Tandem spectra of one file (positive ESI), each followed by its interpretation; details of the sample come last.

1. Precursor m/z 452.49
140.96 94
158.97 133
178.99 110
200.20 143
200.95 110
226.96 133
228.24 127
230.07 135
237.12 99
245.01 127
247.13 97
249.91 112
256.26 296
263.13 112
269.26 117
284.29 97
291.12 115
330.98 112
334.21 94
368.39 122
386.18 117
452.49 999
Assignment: Ion formula probably C30H62NO+. This scan alone may not settle the call. tR 12.2 min.

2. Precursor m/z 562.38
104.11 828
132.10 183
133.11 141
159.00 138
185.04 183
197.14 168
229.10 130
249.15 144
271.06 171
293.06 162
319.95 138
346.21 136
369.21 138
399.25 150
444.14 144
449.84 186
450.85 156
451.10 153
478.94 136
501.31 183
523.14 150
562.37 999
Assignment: Ion formula probably C32H52NO7+. This scan alone may not settle the call. tR 6.2 min.

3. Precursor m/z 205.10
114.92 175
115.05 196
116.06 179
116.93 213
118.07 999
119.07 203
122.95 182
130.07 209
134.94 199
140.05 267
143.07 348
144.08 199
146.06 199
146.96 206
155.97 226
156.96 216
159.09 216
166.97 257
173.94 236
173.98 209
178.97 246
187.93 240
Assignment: The ion is C11H13N2O2+. This scan alone may not settle the call. tR 1.4 min.

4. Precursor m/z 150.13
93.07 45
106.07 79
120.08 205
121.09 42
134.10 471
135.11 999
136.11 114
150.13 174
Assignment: Ion formula probably C10H16N+. This scan alone may not settle the call. (p = 0.78). tR 13.6 min.

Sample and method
Organism or sample type: Acropora yongei
Instrument: maXis
Study design: Acropora yongei corals were examined for changes in platelet-activating factor (PAF) and related lipids under tissue growth, shading versus higher UV light, and competitive interactions.
Material: coral tissue extract
Method: C18 UPLC, positive ESI, maXis Q-TOF
Extract: 70% methanol
Title: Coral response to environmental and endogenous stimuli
